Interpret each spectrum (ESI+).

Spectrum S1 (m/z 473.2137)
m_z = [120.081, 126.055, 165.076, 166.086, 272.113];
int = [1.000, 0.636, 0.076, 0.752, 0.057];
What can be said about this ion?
Candidate ion formulas, none certain: C21H33N2O10+ (98% of fragment height). Small ions: 126.055 C6H8NO2+, 120.081 C8H10N+. Commonly read as 120.081 (phenylalanine immonium), though other structures fit. Retention time: 0.6 min.

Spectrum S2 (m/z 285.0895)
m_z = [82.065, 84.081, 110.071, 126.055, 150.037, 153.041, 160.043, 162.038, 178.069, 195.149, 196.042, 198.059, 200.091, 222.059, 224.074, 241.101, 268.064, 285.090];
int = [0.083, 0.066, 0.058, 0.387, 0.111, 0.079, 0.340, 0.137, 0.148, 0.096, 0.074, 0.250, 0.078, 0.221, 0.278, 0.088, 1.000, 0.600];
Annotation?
Tentative composition C12H17N2O4S+. Retention time: 0.6 min.
Peak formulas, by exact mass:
285.090 C12H17N2O4S+ precursor
268.064 C12H14NO4S+
241.101 C11H17N2O2S+
224.074 C11H14NO2S+
222.059 C11H12NO2S+
200.091 C9H14NO4+
198.059 C9H12NO2S+
196.042 C9H10NO2S+
178.069 C10H12NS+
162.038 C9H8NS+
160.043 C6H10NO2S+
150.037 C8H8NS+
126.055 C6H8NO2+
84.081 C5H10N+
82.065 C5H8N+

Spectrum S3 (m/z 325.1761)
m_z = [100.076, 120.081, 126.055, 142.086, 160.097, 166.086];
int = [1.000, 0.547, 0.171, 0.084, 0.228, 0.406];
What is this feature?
Candidate ion formulas, none certain: C16H25N2O5+ (89% of fragment height). Top candidate: [M+H]+ of C16H24N2O5. Assuming C16H25N2O5+: assigned ions: 166.086 C9H12NO2+, 160.097 C7H14NO3+, 142.086 C7H12NO2+, 126.055 C6H8NO2+, 120.081 C8H10N+, 100.076 C5H10NO+. Retention time: 0.6 min.

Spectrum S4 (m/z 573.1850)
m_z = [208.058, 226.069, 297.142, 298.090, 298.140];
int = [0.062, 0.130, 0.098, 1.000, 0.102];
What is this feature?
Candidate ion formulas, none certain: C29H30N2NaO9+ (100% of fragment height). Retention time: 0.6 min.

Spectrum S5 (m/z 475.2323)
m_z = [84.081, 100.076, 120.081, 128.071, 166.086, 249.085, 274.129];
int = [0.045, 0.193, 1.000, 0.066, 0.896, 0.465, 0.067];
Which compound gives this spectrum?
Small ions: 120.081 C8H10N+, 100.076 C5H10NO+. Commonly read as 120.081 (phenylalanine immonium), though other structures fit. Retention time: 0.6 min.

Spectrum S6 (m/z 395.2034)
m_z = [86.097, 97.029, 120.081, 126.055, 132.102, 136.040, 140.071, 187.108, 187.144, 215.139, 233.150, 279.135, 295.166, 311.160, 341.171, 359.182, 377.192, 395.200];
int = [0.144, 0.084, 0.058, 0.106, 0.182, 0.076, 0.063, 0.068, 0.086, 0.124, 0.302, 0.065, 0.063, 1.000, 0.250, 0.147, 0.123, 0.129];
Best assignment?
C16H31N2O9+; most likely C16H30N2O9 as [M+H]+. No structure assigned. Likely class: Carboxylic acids and derivatives. Retention time: 0.6 min.
Peak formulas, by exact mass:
395.200 C16H31N2O9+ precursor
377.192 C16H29N2O8+
359.182 C16H27N2O7+
341.171 C16H25N2O6+
311.160 C15H23N2O5+
295.166 C15H23N2O4+
279.135 C14H19N2O4+
233.150 C10H21N2O4+
215.139 C10H19N2O3+
187.144 C9H19N2O2+
187.108 C8H15N2O3+
140.071 C7H10NO2+
136.040 C7H6NO2+
132.102 C6H14NO2+
126.055 C6H8NO2+
120.081 C8H10N+
97.029 C5H5O2+
86.097 C5H12N+

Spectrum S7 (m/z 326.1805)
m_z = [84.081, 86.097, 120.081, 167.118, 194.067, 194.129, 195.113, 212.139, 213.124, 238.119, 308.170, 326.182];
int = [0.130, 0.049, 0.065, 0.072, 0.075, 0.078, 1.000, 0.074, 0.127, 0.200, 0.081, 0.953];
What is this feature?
Tentative composition C14H24N5O4+. Retention time: 0.7 min.
Peak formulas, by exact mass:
326.182 C14H24N5O4+ precursor
238.119 C11H16N3O3+
213.124 C10H17N2O3+
212.139 C10H18N3O2+
195.113 C10H15N2O2+
194.129 C10H16N3O+
194.067 C7H8N5O2+
167.118 C9H15N2O+
120.081 C8H10N+
86.097 C5H12N+
84.081 C5H10N+

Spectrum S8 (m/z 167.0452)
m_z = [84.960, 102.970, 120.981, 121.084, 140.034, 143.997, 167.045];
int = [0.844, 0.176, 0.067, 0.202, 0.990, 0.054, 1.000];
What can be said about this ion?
C7H7N2O3+; most likely C7H6N2O3 as [M+H]+. No structure assigned. Retention time: 0.7 min.

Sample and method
Organism or sample type: Bacillus subtilis
Acquired on: Q Exactive
Study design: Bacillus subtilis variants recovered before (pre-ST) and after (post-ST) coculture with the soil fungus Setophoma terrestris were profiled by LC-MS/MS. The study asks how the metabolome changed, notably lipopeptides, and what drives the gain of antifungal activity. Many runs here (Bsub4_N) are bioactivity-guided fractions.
Study: Bacillus-Fungus interaction IV
